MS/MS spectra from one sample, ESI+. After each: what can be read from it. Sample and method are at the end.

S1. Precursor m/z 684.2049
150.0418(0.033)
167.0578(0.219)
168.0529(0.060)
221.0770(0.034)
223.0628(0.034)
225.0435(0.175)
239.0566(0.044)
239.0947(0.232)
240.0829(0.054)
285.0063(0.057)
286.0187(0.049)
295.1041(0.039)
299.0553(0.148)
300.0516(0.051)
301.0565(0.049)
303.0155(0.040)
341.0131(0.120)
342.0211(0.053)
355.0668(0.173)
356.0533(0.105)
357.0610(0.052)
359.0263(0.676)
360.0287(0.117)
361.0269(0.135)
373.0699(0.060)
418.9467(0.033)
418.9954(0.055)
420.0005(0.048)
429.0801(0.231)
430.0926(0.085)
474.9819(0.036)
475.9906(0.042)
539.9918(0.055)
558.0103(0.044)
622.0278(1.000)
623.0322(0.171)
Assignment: Likely siloxane background ion. Confidence 0.95. It comes off at 13.6 min.

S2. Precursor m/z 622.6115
97.0983(0.011)
121.0998(0.012)
125.1281(0.011)
224.2421(0.015)
236.2455(0.034)
250.2409(0.019)
252.2655(0.124)
253.2784(0.027)
264.2066(0.060)
264.2664(1.000) C18H34N+
265.2710(0.240)
269.9309(0.011)
277.9829(0.011)
282.2738(0.178)
283.2375(0.014)
283.2768(0.040)
287.9313(0.014)
321.1518(0.017)
340.3478(0.032)
349.3372(0.010)
373.9767(0.011)
415.9714(0.013)
421.2343(0.022)
457.9767(0.011)
475.9598(0.011)
477.9781(0.016)
478.9695(0.011)
539.9572(0.014)
540.0079(0.056)
575.5694(0.011)
604.6040(0.026)
605.5927(0.013)
Assignment: C40H80NO3+; most likely C40H79NO3 as [M+H]+. No structure assigned. A better scan would help confirm this. Confidence 0.93. It comes off at 11.5 min.

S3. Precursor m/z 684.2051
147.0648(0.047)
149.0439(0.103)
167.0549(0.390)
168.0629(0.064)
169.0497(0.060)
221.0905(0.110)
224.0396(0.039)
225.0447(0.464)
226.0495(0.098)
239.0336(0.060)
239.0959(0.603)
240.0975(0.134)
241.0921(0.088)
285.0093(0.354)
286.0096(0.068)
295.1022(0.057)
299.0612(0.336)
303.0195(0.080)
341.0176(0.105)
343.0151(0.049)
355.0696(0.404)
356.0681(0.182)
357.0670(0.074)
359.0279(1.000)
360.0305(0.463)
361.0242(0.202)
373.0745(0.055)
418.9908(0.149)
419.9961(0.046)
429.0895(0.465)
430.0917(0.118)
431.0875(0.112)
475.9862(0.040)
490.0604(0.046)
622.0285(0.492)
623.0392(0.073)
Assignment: Likely siloxane background ion. Confidence 0.95. It comes off at 12.6 min.

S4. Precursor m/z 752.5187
124.9987(0.011)
146.9492(0.014)
146.9809(0.175)
184.0116(0.018)
184.0721(1.000) C5H15NO4P+
185.0748(0.016)
547.4702(0.063) C35H63O4+
548.4335(0.016)
548.4864(0.025)
569.4546(0.103)
570.3923(0.020)
570.4576(0.040)
670.6095(0.010)
693.4425(0.046) C39H66O8P+ loss of C3H9N
694.4576(0.021)
695.4573(0.010)
752.5122(0.056) C42H75NO8P+ (precursor)
Assignment: Ion formula probably C42H75NO8P+. Confidence 0.50. It comes off at 11.7 min.

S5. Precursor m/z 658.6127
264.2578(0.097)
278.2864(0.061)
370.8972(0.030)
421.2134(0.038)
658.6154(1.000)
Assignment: Ion formula C41H81NNaO3+; adduct and structure open. Another ion of the same compound would help confirm this. It comes off at 12.0 min.

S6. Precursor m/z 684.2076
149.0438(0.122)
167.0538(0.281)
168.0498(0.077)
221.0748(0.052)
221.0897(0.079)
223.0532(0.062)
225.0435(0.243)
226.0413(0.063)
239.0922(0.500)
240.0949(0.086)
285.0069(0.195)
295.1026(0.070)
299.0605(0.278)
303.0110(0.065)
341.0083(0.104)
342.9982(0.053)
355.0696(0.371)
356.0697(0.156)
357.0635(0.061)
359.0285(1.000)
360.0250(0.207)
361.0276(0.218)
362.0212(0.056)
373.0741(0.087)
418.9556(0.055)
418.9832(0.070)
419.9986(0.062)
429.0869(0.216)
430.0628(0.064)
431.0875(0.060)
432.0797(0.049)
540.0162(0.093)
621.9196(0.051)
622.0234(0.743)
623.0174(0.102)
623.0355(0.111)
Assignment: Likely siloxane background ion. Confidence 0.95. It comes off at 13.1 min.

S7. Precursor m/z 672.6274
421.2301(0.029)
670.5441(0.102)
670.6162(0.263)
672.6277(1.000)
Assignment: Ion formula probably C42H83NNaO3+. Another ion of the same compound would help confirm this. It comes off at 11.9 min.

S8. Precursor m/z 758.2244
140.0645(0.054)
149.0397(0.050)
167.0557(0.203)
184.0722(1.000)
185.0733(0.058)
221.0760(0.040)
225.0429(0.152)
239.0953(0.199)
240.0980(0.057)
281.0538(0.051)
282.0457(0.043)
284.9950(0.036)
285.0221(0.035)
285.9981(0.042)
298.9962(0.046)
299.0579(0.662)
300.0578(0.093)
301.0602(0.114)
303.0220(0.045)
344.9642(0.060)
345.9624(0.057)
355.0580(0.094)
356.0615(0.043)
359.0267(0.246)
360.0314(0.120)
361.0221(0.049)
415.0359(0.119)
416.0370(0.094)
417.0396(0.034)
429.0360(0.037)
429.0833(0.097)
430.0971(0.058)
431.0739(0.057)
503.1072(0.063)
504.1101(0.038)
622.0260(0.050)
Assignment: Likely siloxane background ion. Confidence 0.95. It comes off at 12.7 min.

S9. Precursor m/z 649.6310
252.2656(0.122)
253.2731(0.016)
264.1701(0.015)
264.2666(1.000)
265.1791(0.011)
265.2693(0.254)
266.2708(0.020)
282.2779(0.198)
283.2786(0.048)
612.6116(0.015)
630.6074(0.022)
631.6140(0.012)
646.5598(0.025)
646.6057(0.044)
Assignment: Tentatively the lipid Cer 42:2;O2 (C42H81NO3, [M+H]+). The selected precursor is its M+1 isotope peak. Confidence 0.55. It comes off at 11.5 min.

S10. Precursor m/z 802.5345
95.0857(0.016)
121.1032(0.013)
123.1158(0.016)
124.9980(0.017)
146.9805(0.425)
164.9936(0.017)
184.0727(1.000) C5H15NO4P+
185.0759(0.019)
313.2730(0.019)
463.2154(0.014)
465.2310(0.014)
573.4901(0.011)
595.4700(0.013)
597.4434(0.011)
597.4830(0.026)
599.4041(0.018)
599.4958(0.107)
600.5105(0.038)
619.4622(0.141)
620.3766(0.018)
620.4609(0.051)
621.3511(0.020)
621.4822(0.323)
622.3759(0.014)
622.4854(0.121)
623.5034(0.023)
645.4350(0.011)
645.4805(0.015)
670.6034(0.306)
671.6107(0.037)
743.4600(0.063) C43H68O8P+ loss of C3H9N
744.4634(0.029)
745.3577(0.016)
745.4760(0.193) C43H70O8P+ loss of C3H7N
746.4802(0.055)
802.5257(0.052)
Assignment: C46H77NO8P+; most likely C46H76NO8P as [M+H]+. No structure assigned. Class: Glycerophospholipids. Confidence 0.84. It comes off at 11.4 min.

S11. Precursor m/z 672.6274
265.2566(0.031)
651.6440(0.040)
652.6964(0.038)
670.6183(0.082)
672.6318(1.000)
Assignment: Ion formula probably C42H83NNaO3+. Another ion of the same compound would help confirm this. It comes off at 12.0 min.

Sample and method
Source given for the study: animalia
Mass spectrometer: maXis
Preparation in this study: Bile extracts, positive mode LC-MS/MS on a Bruker maXis instrument.
Material: bile
Method: positive mode LC-MS/MS, maXis
Project: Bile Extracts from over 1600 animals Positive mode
Tags: Bile Acids, Animals, Bile Salts
